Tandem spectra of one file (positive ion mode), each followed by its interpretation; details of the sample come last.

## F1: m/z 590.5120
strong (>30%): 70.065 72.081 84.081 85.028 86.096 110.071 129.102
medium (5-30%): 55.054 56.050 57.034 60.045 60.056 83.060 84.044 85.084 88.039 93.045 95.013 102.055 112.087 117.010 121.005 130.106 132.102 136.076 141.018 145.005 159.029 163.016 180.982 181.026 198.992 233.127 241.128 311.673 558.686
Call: By mass alone: 136.076 C8H10NO+, 132.102 C6H14NO2+, 129.102 C6H13N2O+, 110.071 C5H8N3+, 102.055 C4H8NO2+, 95.013 C5H3O2+, 93.045 C5H5N2+, 88.039 C3H6NO2+, 86.096 C5H12N+, 85.028 C4H5O2+, 84.081 C5H10N+, 84.044 C4H6NO+, 83.060 C4H7N2+, 72.081 C4H10N+, 70.065 C4H8N+, 60.045 C2H6NO+, 57.034 C3H5O+, 56.050 C3H6N+, 55.054 C4H7+. Possible markers: 110.071 (histidine immonium), 86.096 (leucine or isoleucine immonium), 84.081 (lysine or pipecolate immonium). RT 229 s.

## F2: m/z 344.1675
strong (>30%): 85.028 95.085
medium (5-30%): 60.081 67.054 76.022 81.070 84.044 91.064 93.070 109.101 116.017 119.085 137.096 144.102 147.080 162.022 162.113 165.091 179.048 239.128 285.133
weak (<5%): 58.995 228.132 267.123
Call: By mass alone: 165.091 C10H13O2+, 162.113 C7H16NO3+, 144.102 C7H14NO2+, 137.096 C9H13O+, 119.085 C9H11+, 109.101 C8H13+, 95.085 C7H11+, 93.070 C7H9+, 85.028 C4H5O2+, 84.044 C4H6NO+, 81.070 C6H9+, 67.054 C5H7+, 60.081 C3H10N+. Possible markers: 85.028 (the acylcarnitine marker). Formula candidates: C20H26NO2S+ 0.33; C14H27NNaO7+ 0.11. RT 248 s.

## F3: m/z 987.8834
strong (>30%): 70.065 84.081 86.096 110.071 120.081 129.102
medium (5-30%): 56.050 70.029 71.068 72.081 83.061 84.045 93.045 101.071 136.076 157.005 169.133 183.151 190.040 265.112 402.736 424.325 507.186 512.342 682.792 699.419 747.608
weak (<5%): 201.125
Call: By mass alone: 169.133 C9H17N2O+, 136.076 C8H10NO+, 129.102 C6H13N2O+, 120.081 C8H10N+, 110.071 C5H8N3+, 101.071 C4H9N2O+, 93.045 C5H5N2+, 86.096 C5H12N+, 84.081 C5H10N+, 84.045 C4H6NO+, 83.061 C4H7N2+, 72.081 C4H10N+, 70.065 C4H8N+, 70.029 C3H4NO+, 56.050 C3H6N+. Possible markers: 120.081 (phenylalanine immonium), 110.071 (histidine immonium), 86.096 (leucine or isoleucine immonium). RT 269 s.

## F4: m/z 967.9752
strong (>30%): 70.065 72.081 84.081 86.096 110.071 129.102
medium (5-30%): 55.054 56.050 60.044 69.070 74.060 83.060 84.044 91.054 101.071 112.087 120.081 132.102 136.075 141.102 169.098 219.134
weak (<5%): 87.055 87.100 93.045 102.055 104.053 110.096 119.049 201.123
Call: By mass alone: 141.102 C7H13N2O+, 136.075 C8H10NO+, 132.102 C6H14NO2+, 129.102 C6H13N2O+, 120.081 C8H10N+, 112.087 C5H10N3+, 110.071 C5H8N3+, 101.071 C4H9N2O+, 91.054 C7H7+, 86.096 C5H12N+, 84.081 C5H10N+, 84.044 C4H6NO+, 83.060 C4H7N2+, 74.060 C3H8NO+, 72.081 C4H10N+, 70.065 C4H8N+, 69.070 C5H9+, 60.044 C2H6NO+, 56.050 C3H6N+, 55.054 C4H7+. Possible markers: 136.075 (tyrosine immonium), 120.081 (phenylalanine immonium), 110.071 (histidine immonium). RT 273 s.

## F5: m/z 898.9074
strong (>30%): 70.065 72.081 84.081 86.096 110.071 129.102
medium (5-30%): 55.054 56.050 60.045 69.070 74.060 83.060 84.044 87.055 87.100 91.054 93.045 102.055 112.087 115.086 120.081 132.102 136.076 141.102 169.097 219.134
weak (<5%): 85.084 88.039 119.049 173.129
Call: By mass alone: 169.097 C8H13N2O2+, 141.102 C7H13N2O+, 136.076 C8H10NO+, 132.102 C6H14NO2+, 129.102 C6H13N2O+, 120.081 C8H10N+, 115.086 C5H11N2O+, 112.087 C5H10N3+, 110.071 C5H8N3+, 102.055 C4H8NO2+, 93.045 C5H5N2+, 91.054 C7H7+, 87.055 C3H7N2O+, 86.096 C5H12N+, 84.081 C5H10N+, 84.044 C4H6NO+, 83.060 C4H7N2+, 74.060 C3H8NO+, 72.081 C4H10N+, 70.065 C4H8N+, 69.070 C5H9+, 60.045 C2H6NO+, 56.050 C3H6N+, 55.054 C4H7+. Possible markers: 136.076 (tyrosine immonium), 110.071 (histidine immonium), 86.096 (leucine or isoleucine immonium). RT 274 s.

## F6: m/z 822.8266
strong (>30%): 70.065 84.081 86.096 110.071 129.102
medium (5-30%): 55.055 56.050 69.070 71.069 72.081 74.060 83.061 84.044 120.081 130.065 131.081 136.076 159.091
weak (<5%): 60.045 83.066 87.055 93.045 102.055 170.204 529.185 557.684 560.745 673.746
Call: By mass alone: 159.091 C10H11N2+, 136.076 C8H10NO+, 131.081 C5H11N2O2+, 130.065 C9H8N+, 129.102 C6H13N2O+, 120.081 C8H10N+, 110.071 C5H8N3+, 86.096 C5H12N+, 84.081 C5H10N+, 84.044 C4H6NO+, 83.061 C4H7N2+, 74.060 C3H8NO+, 72.081 C4H10N+, 70.065 C4H8N+, 69.070 C5H9+, 56.050 C3H6N+, 55.055 C4H7+. Possible markers: 120.081 (phenylalanine immonium), 110.071 (histidine immonium), 86.096 (leucine or isoleucine immonium). RT 294 s.

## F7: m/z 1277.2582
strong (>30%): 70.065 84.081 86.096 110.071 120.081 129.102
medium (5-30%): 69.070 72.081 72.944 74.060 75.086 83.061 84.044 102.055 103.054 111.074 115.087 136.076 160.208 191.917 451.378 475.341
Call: By mass alone: 136.076 C8H10NO+, 129.102 C6H13N2O+, 120.081 C8H10N+, 115.087 C5H11N2O+, 110.071 C5H8N3+, 103.054 C8H7+, 102.055 C4H8NO2+, 86.096 C5H12N+, 84.081 C5H10N+, 84.044 C4H6NO+, 83.061 C4H7N2+, 74.060 C3H8NO+, 72.081 C4H10N+, 70.065 C4H8N+, 69.070 C5H9+. Possible markers: 136.076 (tyrosine immonium), 120.081 (phenylalanine immonium), 110.071 (histidine immonium). RT 297 s.

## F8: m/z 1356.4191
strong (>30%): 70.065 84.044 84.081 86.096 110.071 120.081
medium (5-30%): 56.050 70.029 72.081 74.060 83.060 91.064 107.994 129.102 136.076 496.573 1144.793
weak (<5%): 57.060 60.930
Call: By mass alone: 136.076 C8H10NO+, 129.102 C6H13N2O+, 120.081 C8H10N+, 110.071 C5H8N3+, 86.096 C5H12N+, 84.081 C5H10N+, 84.044 C4H6NO+, 83.060 C4H7N2+, 74.060 C3H8NO+, 72.081 C4H10N+, 70.065 C4H8N+, 70.029 C3H4NO+, 56.050 C3H6N+. Possible markers: 136.076 (tyrosine immonium), 120.081 (phenylalanine immonium), 110.071 (histidine immonium). RT 301 s.

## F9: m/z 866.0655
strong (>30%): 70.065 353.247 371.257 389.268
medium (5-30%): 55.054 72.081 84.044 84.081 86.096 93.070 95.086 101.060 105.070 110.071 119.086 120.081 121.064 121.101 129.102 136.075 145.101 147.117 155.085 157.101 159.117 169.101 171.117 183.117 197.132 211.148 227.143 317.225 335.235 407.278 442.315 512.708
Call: By mass alone: 171.117 C13H15+, 169.101 C13H13+, 159.117 C12H15+, 157.101 C12H13+, 155.085 C12H11+, 147.117 C11H15+, 145.101 C11H13+, 129.102 C6H13N2O+, 121.101 C9H13+, 120.081 C8H10N+, 119.086 C9H11+, 110.071 C5H8N3+, 105.070 C8H9+, 101.060 C5H9O2+, 95.086 C7H11+, 93.070 C7H9+, 86.096 C5H12N+, 84.081 C5H10N+, 84.044 C4H6NO+, 72.081 C4H10N+, 70.065 C4H8N+, 55.054 C4H7+. Possible markers: 86.096 (leucine or isoleucine immonium), 84.081 (lysine or pipecolate immonium), 70.065 (proline immonium). RT 305 s.

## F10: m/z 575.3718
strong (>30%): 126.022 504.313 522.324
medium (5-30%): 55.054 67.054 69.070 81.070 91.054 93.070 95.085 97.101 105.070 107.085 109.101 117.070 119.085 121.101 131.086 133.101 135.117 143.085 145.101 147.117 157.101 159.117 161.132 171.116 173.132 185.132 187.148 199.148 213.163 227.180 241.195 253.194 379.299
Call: Tentatively CC(CCCC(C)C1CCC2C3C(O)CC4CC(O)CCC4(C)C3CC(O)C12C)C(=O)NCCS(=O)(=O)O or a related isomer (C29H51NO7S, [M+NH4]+). Estimated probability 0.53. RT 415 s.
Assigned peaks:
55.054 C4H7+
67.054 C5H7+
69.070 C5H9+
81.070 C6H9+
91.054 C7H7+
93.070 C7H9+
95.085 C7H11+
97.101 C7H13+
105.070 C8H9+
107.085 C8H11+
109.101 C8H13+
117.070 C9H9+
119.085 C9H11+
121.101 C9H13+
126.022 C2H8NO3S+
131.086 C10H11+
133.101 C10H13+
135.117 C10H15+
143.085 C11H11+
145.101 C11H13+
147.117 C11H15+
157.101 C12H13+
159.117 C12H15+
161.132 C12H17+
171.116 C13H15+
173.132 C13H17+
185.132 C14H17+
187.148 C14H19+
199.148 C15H19+
213.163 C16H21+
227.180 C17H23+
241.195 C18H25+
253.194 C19H25+
504.313 C29H46NO4S+ loss of H9NO3
522.324 C29H48NO5S+ loss of 2 H2O + NH3
Possible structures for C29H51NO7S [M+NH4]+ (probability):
CC(CCCC(C)C1CCC2C3C(O)CC4CC(O)CCC4(C)C3CC(O)C12C)C(=O)NCCS(=O)(=O)O, p=0.27
CC(CCCC(C)C1CCC2C3C(O)CC4CC(O)CC(O)C4(C)C3CCC12C)C(=O)NCCS(=O)(=O)O, p=0.03
not listed, p=0.70

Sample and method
Species: Mus musculus
Instrument: Q Exactive
Study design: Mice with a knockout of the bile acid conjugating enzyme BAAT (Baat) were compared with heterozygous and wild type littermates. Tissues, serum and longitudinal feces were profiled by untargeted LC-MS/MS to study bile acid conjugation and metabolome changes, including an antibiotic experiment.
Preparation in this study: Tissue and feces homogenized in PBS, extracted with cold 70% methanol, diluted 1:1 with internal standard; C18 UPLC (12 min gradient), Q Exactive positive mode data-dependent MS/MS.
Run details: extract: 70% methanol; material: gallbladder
Data set: BAAT knockout mouse metabolome
Repository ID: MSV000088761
